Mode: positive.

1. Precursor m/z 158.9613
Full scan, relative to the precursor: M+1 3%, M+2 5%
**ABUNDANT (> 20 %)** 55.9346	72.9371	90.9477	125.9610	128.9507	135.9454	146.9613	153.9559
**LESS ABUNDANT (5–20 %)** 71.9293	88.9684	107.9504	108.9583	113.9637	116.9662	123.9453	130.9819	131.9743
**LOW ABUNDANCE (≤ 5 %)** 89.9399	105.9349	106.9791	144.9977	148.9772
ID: Reads as inorganic or metal-containing ion. RT 0.0 min. Collision energy 40.

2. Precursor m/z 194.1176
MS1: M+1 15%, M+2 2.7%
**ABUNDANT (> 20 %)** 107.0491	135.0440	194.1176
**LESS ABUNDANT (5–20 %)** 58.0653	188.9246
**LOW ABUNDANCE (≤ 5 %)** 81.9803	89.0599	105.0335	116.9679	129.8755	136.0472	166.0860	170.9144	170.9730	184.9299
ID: Tentatively (4-carboxyphenyl)methyl-trimethylazanium, C[N+](C)(C)Cc1ccc(C(=O)O)cc1 (C11H16NO2, [M]+). RT 0.0 min. Collision energy 40.
Structure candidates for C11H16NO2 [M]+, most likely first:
  (4-carboxyphenyl)methyl-trimethylazanium, C[N+](C)(C)Cc1ccc(C(=O)O)cc1 56%
  (3-carboxyphenyl)methyl-trimethylazanium, C[N+](C)(C)Cc1cccc(C(=O)O)c1 6%
  other 38%
Peak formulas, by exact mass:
  58.0653 C3H8N+
  107.0491 C7H7O+
  135.0440 C8H7O2+
  194.1176 C11H16NO2+ (precursor)

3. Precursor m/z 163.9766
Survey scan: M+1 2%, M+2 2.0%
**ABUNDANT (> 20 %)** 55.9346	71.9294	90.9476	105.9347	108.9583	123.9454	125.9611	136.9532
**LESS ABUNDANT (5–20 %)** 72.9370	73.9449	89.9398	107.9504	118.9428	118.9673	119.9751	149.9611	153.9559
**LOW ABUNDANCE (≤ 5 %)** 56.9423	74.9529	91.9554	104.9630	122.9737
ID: Reads as inorganic or metal-containing ion. RT 0.0 min. Collision energy 40.

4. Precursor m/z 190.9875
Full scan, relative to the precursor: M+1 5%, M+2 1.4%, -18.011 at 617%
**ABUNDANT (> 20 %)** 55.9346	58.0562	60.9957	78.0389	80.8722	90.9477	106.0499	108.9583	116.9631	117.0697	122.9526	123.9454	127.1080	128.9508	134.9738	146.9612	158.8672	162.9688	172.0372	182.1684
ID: Reads as inorganic or metal-containing ion. RT 0.1 min. Collision energy 40.

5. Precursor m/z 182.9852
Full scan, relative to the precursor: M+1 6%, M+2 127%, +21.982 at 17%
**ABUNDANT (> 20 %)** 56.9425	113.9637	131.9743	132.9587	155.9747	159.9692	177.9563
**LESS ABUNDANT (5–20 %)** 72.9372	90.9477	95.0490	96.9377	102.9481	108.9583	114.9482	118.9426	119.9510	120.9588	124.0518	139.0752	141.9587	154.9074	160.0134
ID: Reads as inorganic or metal-containing ion. RT 0.1 min. Collision energy 40.

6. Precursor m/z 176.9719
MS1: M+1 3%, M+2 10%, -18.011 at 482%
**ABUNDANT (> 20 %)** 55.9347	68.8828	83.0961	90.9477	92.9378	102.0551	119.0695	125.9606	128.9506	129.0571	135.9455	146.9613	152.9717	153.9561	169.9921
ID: Reads as inorganic or metal-containing ion. RT 0.2 min. Collision energy 40.

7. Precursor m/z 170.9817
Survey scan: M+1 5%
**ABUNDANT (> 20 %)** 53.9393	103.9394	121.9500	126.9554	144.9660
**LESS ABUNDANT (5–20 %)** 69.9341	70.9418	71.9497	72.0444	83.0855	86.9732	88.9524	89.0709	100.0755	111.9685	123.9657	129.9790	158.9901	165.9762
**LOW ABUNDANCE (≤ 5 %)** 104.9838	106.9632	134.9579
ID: Reads as inorganic or metal-containing ion. RT 0.3 min. Collision energy 40.

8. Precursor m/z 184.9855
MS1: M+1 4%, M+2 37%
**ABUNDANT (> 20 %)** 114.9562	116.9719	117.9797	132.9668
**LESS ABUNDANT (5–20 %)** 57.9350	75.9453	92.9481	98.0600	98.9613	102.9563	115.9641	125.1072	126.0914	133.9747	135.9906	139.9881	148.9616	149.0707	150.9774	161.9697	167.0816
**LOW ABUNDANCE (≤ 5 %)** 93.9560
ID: Reads as inorganic or metal-containing ion. RT 0.4 min. Collision energy 40.

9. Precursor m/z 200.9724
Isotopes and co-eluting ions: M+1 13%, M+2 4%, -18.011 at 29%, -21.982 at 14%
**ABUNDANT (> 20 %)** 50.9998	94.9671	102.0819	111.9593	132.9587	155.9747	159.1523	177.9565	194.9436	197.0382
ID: Reads as inorganic or metal-containing ion. RT 0.5 min. Collision energy 40.

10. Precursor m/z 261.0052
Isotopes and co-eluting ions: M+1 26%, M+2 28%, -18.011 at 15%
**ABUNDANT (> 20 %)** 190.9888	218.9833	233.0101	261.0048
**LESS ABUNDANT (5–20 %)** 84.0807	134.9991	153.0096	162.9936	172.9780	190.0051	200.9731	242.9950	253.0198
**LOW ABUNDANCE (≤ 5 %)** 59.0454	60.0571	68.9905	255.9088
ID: Neutral losses: CO to 233.0101. Tentative formulas, best first: C12H6ClN2O3+ 0.16. RT 0.5 min. Collision energy 40.

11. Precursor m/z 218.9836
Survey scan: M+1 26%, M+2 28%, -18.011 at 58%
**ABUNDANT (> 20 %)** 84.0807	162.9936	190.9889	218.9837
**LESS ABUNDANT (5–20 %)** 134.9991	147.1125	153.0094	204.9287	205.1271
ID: Likely calcium adduct ion: CaC8H5NO4+. RT 0.5 min. Collision energy 40.

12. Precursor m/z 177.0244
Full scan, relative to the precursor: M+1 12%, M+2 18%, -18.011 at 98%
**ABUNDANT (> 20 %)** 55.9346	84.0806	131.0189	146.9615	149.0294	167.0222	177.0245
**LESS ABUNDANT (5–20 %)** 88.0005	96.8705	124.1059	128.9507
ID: Neutral losses: CO to 149.0294, CH2O2 to 131.0189. RT 0.6 min. Collision energy 40.

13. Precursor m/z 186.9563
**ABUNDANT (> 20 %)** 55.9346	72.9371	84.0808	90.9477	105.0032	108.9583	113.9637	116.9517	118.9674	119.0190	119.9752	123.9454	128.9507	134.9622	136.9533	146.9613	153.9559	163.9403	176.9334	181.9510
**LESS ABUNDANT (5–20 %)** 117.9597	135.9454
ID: Reads as inorganic or metal-containing ion. The spectrum may be mixed. RT 0.6 min. Collision energy 40.

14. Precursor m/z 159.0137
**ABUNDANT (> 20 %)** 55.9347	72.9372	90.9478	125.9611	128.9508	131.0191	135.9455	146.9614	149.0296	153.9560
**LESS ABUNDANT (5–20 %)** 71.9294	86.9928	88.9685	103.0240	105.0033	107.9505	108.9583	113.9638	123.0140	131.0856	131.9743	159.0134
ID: Neutral losses: CO to 131.0191. The spectrum may be mixed. RT 0.6 min. Collision energy 40.

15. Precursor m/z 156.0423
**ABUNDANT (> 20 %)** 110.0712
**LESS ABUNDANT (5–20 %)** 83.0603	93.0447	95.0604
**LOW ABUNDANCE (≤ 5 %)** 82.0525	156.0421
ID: By mass alone: 93.0447 C5H5N2+. The spectrum may be mixed. RT 0.6 min. Collision energy 40.

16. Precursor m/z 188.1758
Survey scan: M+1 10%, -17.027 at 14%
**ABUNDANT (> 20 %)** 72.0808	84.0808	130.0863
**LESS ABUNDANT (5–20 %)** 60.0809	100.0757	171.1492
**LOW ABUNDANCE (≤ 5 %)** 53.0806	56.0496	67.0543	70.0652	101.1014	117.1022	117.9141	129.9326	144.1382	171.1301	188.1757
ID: [M+H]+ of C9H21N3O, probably N1-Acetylspermidine, CC(=O)NCCCNCCCCN. Likely class: Carboximidic acids and derivatives. RT 0.6 min. Collision energy 40.
Structure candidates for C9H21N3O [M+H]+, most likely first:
  N1-Acetylspermidine, CC(=O)NCCCNCCCCN 82%
  other 18%
Peak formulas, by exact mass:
  60.0809 C3H10N+
  72.0808 C4H10N+ (*CCCCN)
  84.0808 C5H10N+
  100.0757 C5H10NO+ (*CCCNC(C)=O)
  171.1492 C9H19N2O+
  188.1757 C9H22N3O+ (precursor)

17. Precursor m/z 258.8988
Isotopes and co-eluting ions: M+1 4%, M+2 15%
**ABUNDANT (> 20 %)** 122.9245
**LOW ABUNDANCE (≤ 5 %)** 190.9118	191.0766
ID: Likely salt cluster ion: C3H3O6Na2K2+. RT 0.6 min. Collision energy 40.

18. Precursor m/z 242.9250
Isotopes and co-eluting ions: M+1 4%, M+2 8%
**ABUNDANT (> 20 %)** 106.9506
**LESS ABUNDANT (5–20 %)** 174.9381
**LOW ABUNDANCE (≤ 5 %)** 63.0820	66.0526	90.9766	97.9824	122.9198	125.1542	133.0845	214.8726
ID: Reads as inorganic or metal-containing ion. RT 0.6 min. Collision energy 40.

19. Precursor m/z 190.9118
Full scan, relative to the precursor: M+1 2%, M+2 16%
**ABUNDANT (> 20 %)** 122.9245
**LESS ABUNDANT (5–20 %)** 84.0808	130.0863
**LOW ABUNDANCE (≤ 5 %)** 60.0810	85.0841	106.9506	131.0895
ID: Likely salt cluster ion: C2H2O4NaK2+. RT 0.6 min. Collision energy 40.

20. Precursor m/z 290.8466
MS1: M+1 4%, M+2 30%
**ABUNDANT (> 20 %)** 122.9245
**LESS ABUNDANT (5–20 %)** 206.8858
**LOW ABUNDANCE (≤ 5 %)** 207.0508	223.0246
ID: Reads as inorganic or metal-containing ion. RT 0.6 min. Collision energy 40.

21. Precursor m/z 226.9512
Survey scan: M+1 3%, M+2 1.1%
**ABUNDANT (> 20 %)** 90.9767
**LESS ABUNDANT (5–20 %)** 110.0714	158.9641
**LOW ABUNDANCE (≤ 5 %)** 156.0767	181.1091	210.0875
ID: Likely salt cluster ion: C3HO4F3Na3+. RT 0.6 min. Collision energy 40.

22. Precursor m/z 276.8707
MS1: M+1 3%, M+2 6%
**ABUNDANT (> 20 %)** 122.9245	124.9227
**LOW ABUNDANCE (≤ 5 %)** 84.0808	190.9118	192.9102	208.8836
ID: Reads as inorganic or metal-containing ion. RT 0.6 min. Collision energy 40.

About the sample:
Species: Homo sapiens
Acquired on: Thermo Q Exactive HF-X Orbitrap
Treatment: beta-glucan
Method: reversed phase C18, positive mode
Material: monocytes (cultured cells)
This injection: sample source: Cultured cells; chromatography: Reversed phase; ACQUITY UPLC BEH C18 (100 x 2.1mm,1.7um)
Project: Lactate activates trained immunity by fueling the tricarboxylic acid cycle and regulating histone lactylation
